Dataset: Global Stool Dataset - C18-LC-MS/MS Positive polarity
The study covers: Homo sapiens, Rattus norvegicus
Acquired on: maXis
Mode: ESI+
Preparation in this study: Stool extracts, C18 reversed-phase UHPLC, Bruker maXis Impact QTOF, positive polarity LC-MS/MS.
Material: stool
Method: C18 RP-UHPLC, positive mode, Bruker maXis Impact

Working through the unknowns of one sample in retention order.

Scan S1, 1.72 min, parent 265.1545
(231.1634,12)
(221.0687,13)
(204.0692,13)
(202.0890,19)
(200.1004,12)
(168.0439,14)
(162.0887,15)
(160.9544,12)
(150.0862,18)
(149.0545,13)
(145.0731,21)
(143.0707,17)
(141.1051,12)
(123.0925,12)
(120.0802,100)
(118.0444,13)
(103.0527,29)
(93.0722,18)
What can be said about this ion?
C14H21N2O3+; most likely C14H20N2O3 as [M+H]+. No structure assigned. Much of the strong signal is not assigned to this ion.

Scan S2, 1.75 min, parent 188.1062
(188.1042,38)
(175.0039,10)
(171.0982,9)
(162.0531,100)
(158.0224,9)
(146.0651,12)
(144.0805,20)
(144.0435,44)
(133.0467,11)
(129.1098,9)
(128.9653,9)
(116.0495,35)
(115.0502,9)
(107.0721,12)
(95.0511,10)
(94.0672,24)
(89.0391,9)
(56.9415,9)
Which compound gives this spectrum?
Tentative composition C12H14NO+.

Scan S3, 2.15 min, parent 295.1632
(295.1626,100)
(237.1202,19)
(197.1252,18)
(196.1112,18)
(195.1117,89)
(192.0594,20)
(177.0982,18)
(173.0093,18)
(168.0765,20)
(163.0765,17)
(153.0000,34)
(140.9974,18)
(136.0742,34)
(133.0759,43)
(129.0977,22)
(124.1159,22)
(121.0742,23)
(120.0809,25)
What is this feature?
Tentative composition C15H23N2O4+. This scan alone may not settle the call.

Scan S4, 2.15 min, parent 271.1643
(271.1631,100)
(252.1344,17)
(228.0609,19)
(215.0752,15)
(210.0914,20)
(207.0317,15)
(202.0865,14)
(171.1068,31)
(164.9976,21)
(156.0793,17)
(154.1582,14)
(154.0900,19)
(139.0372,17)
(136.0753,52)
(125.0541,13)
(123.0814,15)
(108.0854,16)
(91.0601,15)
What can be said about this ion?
Tentative composition C13H23N2O4+. This scan alone may not settle the call. Much of the strong signal is not assigned to this ion.

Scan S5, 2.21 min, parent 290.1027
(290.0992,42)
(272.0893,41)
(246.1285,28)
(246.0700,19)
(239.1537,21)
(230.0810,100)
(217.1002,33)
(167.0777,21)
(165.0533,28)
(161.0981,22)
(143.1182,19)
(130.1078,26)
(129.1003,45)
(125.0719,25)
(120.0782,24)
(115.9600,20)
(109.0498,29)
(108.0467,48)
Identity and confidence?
Tentative composition C15H16NO5+. This scan alone may not settle the call. Much of the strong signal is not assigned to this ion.

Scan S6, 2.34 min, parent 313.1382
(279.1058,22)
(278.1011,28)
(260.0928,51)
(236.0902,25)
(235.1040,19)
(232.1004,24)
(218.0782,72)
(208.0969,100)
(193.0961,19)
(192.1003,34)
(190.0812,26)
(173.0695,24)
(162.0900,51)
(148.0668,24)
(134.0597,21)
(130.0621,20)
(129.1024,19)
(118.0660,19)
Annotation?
Tentative composition C14H21N2O6+. This scan alone may not settle the call. Confidence 0.86.
Assigned peaks: 118.0660 = C8H8N+; 129.1024 = C6H13N2O+; 134.0597 = C8H8NO+; 162.0900 = C10H12NO+; 192.1003 = C11H14NO2+; 193.0961 = C10H13N2O2+; 208.0969 = C11H14NO3+; 236.0902 = C12H14NO4+; 260.0928 = C14H14NO4+; 278.1011 = C14H16NO5+

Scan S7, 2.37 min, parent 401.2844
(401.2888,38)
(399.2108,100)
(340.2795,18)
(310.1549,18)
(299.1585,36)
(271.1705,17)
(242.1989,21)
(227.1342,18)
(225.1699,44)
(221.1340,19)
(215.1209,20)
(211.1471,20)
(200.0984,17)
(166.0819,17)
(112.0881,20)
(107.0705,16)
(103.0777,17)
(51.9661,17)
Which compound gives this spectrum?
Tentative composition C18H37N6O4+. This scan alone may not settle the call.

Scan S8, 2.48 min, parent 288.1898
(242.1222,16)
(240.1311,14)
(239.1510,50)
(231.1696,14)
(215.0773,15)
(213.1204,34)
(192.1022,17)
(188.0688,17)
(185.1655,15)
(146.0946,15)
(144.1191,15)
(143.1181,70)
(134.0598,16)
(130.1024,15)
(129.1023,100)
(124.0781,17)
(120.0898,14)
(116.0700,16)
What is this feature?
Tentative composition C13H26N3O4+. This scan alone may not settle the call.

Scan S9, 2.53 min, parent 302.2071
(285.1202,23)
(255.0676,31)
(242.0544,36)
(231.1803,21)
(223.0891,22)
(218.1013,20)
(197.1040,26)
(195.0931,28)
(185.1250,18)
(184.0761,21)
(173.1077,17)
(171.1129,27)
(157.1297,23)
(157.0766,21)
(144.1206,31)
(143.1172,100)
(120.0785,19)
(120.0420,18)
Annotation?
Tentative composition C14H28N3O4+. This scan alone may not settle the call. Much of the strong signal is not assigned to this ion.

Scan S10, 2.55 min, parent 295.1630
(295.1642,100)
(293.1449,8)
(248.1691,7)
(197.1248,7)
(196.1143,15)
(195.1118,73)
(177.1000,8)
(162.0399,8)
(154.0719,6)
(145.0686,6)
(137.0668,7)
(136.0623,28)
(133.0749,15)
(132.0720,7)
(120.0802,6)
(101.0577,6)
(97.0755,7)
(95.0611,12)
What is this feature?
Tentative composition C15H23N2O4+. This scan alone may not settle the call. Confidence 0.87.
Assigned peaks: 95.0611 = C5H7N2+; 97.0755 = C5H9N2+; 120.0802 = C8H10N+; 133.0749 = C8H9N2+; 136.0623 = C7H8N2O+•; 195.1118 = C10H15N2O2+; 295.1642 = C15H23N2O4+ precursor

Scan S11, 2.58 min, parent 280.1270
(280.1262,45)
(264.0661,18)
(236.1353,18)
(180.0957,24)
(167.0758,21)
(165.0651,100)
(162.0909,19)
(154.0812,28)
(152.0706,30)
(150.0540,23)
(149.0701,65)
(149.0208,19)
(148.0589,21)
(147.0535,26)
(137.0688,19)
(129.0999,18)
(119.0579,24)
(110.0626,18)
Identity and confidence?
Tentative composition C13H18N3O4+. This scan alone may not settle the call. Confidence 0.78.
Assigned peaks: 149.0701 = C8H9N2O+; 150.0540 = C8H8NO2+; 152.0706 = C8H10NO2+; 154.0812 = C3H12N3O4+; 162.0909 = C10H12NO+; 165.0651 = C8H9N2O2+; 280.1262 = C13H18N3O4+ precursor

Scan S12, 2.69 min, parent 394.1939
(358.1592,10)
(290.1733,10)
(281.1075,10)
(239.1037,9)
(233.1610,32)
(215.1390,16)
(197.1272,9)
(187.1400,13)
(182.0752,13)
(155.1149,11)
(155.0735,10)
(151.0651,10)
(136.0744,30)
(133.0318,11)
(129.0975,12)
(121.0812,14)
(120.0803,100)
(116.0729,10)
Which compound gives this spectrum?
C19H28N3O6+; most likely C19H27N3O6 as [M+H]+. No structure assigned. This scan alone may not settle the call. Confidence 0.79.
Assigned peaks: 120.0803 = C8H10N+; 136.0744 = C8H10NO+; 155.0735 = C11H9N+•; 197.1272 = C10H17N2O2+; 215.1390 = C10H19N2O3+; 239.1037 = C11H15N2O4+; 290.1733 = C17H24NO3+
Candidates for C19H27N3O6 [M+H]+, with the chance of each: Leu-Phe-Asp, CC(C)CC(N)C(=O)NC(Cc1ccccc1)C(=O)NC(CC(=O)O)C(=O)O 5%; Phe-Leu-Asp, CC(C)CC(NC(=O)C(N)Cc1ccccc1)C(=O)NC(CC(=O)O)C(=O)O 3%; Phe-Glu-Val, CC(C)C(NC(=O)C(CCC(=O)O)NC(=O)C(N)Cc1ccccc1)C(=O)O 3%; other 89%

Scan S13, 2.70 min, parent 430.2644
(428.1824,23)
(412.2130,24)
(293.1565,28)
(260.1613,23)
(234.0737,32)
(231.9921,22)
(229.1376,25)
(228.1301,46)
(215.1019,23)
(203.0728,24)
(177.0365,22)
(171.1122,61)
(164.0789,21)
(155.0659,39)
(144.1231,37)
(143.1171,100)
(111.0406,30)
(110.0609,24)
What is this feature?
Small ions: 110.0609 C6H8NO+.

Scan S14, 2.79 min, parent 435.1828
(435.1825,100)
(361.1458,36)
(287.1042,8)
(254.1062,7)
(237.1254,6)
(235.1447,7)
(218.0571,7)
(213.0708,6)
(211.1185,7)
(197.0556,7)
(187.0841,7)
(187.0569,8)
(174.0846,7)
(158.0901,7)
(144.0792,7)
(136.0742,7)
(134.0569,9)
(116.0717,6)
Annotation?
No annotation.

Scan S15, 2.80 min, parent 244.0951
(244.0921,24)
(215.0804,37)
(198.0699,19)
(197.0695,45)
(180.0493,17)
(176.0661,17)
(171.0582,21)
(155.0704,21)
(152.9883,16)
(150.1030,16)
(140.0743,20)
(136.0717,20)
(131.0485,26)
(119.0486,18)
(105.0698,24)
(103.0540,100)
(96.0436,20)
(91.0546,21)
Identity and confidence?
Small ions: 105.0698 C8H9+, 103.0540 C8H7+, 91.0546 C7H7+. Often a marker: 91.0546 (benzyl or tropylium); isomers are possible.

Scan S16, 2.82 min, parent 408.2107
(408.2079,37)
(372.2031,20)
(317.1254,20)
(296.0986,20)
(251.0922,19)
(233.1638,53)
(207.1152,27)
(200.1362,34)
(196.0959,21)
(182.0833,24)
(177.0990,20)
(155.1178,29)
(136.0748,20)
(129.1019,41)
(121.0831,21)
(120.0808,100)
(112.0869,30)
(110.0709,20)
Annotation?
Small ions: 120.0808 C8H10N+. Often a marker: 120.0808 (phenylalanine immonium); isomers are possible.

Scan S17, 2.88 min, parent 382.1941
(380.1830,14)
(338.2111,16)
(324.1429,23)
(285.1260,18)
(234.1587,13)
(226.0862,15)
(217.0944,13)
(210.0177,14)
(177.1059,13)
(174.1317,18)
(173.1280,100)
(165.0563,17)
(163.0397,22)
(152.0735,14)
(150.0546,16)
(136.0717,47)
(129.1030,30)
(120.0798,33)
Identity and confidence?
C16H29N3NaO6+; most likely C16H29N3O6 as [M+Na]+. No structure assigned. This ion alone may not settle the call. Confidence 0.85.
Assigned peaks: 120.0798 = C8H10N+; 129.1030 = C6H13N2O+; 136.0717 = C3H10N3O3+; 150.0546 = C8H8NO2+; 163.0397 = C9H7O3+; 165.0563 = C12H7N+•; 173.1280 = C8H17N2O2+; 217.0944 = C10H14N2NaO2+; 226.0862 = C14H12NO2+; 324.1429 = C14H23NNaO6+

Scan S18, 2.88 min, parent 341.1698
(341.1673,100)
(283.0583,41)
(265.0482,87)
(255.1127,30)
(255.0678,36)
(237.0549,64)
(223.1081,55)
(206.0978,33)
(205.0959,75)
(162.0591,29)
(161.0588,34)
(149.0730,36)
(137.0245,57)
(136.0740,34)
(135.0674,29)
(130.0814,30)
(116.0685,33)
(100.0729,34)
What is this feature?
Composition C16H25N2O6+; not identified further. This scan alone may not settle the call.

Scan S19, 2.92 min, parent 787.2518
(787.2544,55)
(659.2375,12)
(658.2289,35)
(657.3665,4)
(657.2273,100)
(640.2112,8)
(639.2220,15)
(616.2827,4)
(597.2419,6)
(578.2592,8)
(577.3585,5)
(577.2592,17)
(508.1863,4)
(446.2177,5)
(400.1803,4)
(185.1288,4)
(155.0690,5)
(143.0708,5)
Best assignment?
Tentative composition C31H44N6O16P+. Likely class: Organooxygen compounds. Confidence 0.86.
Assigned peaks: 143.0708 = C7H11O3+; 787.2544 = C31H44N6O16P+ precursor
Candidates for C31H44N6O16P [M]+, with the chance of each: CC1Nc2nc(N)[nH]c(=O)c2[N+]2=CN(c3ccc(CC(O)C(O)C(O)COC4OC(COP(=O)(O)OC(CCC(=O)O)C(=O)O)C(O)C4O)cc3)C(C)C12 30%; other 70%

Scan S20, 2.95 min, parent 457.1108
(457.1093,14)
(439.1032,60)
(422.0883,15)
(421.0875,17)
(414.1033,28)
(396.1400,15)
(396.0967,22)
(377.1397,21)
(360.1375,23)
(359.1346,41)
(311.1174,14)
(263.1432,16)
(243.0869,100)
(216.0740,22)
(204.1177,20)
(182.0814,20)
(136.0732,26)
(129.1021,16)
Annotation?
Likely flavin mononucleotide, Cc1cc2nc3c(O)nc(=O)nc-3n(CC(O)C(O)C(O)COP(=O)(O)O)c2cc1C (C17H21N4O9P, [M+H]+). Likely class: Pteridines and derivatives. Confidence 0.76.
Assigned peaks: 129.1021 = C6H13N2O+; 182.0814 = C9H12NO3+; 216.0740 = C4H15N3O5P+; 359.1346 = C17H19N4O5+ (piece *CC(O)C(O)C(O)Cn1c2nc(=O)nc(O)c-2nc2cc(C)c(C)cc21); 396.0967 = C16H19N3O7P+; 414.1033 = C16H21N3O8P+; 421.0875 = C17H18N4O7P+; 439.1032 = C17H20N4O8P+; 457.1093 = C17H22N4O9P+ precursor
Candidates for C17H21N4O9P [M+H]+, with the chance of each: flavin mononucleotide, Cc1cc2nc3c(O)nc(=O)nc-3n(CC(O)C(O)C(O)COP(=O)(O)O)c2cc1C 76%; Cc1cc2nc3c(=O)[nH]c(=O)nc-3n(CC(O)C(OP(=O)(O)O)C(O)CO)c2cc1C 9%; Cc1cc2nc3c(=O)[nH]c(=O)nc-3n(CC(O)C(O)C(CO)OP(=O)(O)O)c2cc1C 5%; Cc1ccc2c(nc3c(=O)[nH]c(=O)nc-3n2CC(O)C(O)C(O)COP(=O)(O)O)c1C 5%; other 5%

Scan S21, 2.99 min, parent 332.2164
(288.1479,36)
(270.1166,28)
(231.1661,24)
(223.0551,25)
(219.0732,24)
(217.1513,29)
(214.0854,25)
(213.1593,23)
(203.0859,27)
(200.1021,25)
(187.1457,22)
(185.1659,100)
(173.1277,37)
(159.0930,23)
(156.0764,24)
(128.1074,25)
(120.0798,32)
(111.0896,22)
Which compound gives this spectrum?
Tentative composition C15H30N3O5+. The call may need more than this one scan.

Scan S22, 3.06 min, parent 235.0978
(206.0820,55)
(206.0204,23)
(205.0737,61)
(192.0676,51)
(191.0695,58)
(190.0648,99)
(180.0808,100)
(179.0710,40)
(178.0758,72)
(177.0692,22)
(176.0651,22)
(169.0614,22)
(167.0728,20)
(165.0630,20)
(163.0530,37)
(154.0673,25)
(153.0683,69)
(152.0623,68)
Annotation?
Tentative composition C14H11N4+. The call may need more than this one scan. Much of the strong signal is not assigned to this ion.

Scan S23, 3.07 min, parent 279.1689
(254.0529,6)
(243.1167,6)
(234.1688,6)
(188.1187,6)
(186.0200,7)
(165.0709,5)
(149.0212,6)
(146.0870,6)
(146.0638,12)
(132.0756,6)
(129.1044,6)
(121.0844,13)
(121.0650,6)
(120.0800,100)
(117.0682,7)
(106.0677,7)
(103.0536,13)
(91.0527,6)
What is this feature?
C15H23N2O3+; most likely C15H22N2O3 as [M+H]+. No structure assigned. Likely class: Carboxylic acids and derivatives. Confidence 0.79.
Assigned peaks: 103.0536 = C8H7+; 120.0800 = C8H10N+; 121.0650 = C8H9O+

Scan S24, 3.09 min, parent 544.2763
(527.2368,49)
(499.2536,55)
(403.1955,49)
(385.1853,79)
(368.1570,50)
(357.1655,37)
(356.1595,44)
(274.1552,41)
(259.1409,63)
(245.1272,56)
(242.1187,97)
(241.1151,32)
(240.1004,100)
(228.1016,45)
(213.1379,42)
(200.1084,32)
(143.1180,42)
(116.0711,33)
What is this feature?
Neutral losses: CH3NO to 499.2536. Small ions: 116.0711 C5H10NO2+.

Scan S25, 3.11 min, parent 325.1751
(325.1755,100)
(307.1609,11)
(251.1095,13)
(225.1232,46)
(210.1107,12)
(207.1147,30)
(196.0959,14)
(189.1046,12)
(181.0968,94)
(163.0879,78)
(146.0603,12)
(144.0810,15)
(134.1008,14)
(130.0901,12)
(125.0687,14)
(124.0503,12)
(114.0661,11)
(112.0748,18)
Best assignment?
Tentative composition C16H25N2O5+. This scan alone may not settle the call. Confidence 0.78.
Assigned peaks: 112.0748 = C6H10NO+; 144.0810 = C10H10N+; 146.0603 = C9H8NO+; 181.0968 = C9H13N2O2+; 196.0959 = C10H14NO3+; 210.1107 = C11H16NO3+; 225.1232 = C11H17N2O3+; 325.1755 = C16H25N2O5+ precursor
